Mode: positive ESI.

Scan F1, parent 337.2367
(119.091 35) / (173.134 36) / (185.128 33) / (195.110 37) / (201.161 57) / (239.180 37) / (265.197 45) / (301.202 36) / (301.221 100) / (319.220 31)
The ion is C20H33O4+. Some main peaks are unassigned, so the spectrum may be mixed. RT = 17.9 min

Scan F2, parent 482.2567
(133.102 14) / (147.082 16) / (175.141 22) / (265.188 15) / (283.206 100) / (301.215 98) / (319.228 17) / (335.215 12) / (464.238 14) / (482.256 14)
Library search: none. No formula scored well. By mass alone: 133.102 C10H13+. RT = 18.0 min

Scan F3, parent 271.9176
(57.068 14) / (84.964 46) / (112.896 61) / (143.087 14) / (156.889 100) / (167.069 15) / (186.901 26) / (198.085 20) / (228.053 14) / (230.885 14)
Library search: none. No formula scored well. RT = 18.1 min

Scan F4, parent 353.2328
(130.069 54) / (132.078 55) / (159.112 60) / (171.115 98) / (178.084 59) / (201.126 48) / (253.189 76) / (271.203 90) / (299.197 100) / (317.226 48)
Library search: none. No formula scored well. RT = 18.1 min

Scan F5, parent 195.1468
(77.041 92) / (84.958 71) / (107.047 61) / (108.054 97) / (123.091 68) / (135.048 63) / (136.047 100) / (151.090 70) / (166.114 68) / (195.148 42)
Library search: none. No formula scored well. By mass alone: 123.091 C7H11N2+. RT = 18.1 min

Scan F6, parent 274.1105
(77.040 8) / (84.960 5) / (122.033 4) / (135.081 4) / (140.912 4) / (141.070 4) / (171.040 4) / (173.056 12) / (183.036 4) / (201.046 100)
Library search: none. Ranked ion formulas (unconfirmed): C12H20NO4S+ 0.23. By mass alone: 77.040 C6H5+. RT = 18.1 min

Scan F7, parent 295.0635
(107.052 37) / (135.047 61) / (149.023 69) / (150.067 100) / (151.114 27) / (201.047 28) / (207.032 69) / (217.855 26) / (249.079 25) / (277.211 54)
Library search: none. No formula scored well. RT = 18.2 min

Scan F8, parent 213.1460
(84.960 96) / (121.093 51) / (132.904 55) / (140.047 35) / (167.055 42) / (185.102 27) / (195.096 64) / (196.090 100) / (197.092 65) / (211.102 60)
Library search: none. No formula scored well. RT = 18.2 min

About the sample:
Source given for the study: vinegar
Acquired on: Agilent 5977B,  TripleTOF5600
This injection: material: commercial vinegar
Title: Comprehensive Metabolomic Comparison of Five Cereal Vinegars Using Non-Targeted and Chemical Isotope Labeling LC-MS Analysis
Keywords: GC-MS, LC-MS
MassIVE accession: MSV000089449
